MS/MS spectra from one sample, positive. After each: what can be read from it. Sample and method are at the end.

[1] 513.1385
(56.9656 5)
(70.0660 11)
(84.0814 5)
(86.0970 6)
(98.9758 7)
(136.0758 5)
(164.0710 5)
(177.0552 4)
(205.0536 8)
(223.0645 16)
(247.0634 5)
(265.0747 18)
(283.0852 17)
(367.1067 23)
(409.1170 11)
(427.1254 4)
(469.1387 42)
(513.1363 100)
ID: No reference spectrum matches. No confident formula. Fragments with one fitting formula: 136.0758 C8H10NO+, 86.0970 C5H12N+, 84.0814 C5H10N+. Energy setting: 27.5.

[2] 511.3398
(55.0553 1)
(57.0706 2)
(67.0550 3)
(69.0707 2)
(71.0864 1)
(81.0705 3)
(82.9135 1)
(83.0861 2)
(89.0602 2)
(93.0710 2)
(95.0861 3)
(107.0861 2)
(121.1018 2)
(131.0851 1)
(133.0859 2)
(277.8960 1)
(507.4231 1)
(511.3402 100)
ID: Best ion formula, uncertain: C30H48NaO5+. Energy setting: 27.5.
Peak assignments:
55.0553 C4H7+
57.0706 C4H9+
67.0550 C5H7+
69.0707 C5H9+
71.0864 C5H11+
81.0705 C6H9+
83.0861 C6H11+
93.0710 C7H9+
95.0861 C7H11+
107.0861 C8H11+
121.1018 C9H13+
131.0851 C10H11+
511.3402 C30H48NaO5+ (precursor)

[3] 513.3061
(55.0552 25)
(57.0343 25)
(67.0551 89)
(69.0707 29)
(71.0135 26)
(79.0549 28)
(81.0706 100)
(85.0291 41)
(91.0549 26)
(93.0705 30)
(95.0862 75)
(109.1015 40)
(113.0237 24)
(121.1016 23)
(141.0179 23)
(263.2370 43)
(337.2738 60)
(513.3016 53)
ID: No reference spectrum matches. No confident formula. Mass differences fit C6H8O6 to 337.2738. Fragments with one fitting formula: 121.1016 C9H13+, 113.0237 C5H5O3+, 109.1015 C8H13+, 95.0862 C7H11+, 93.0705 C7H9+, 91.0549 C7H7+, 85.0291 C4H5O2+. Often a marker: 91.0549 (benzyl or tropylium); isomers are possible. Energy setting: 27.5.

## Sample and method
Study organism: Bassia scoparia
Instrument: Q Exactive
Data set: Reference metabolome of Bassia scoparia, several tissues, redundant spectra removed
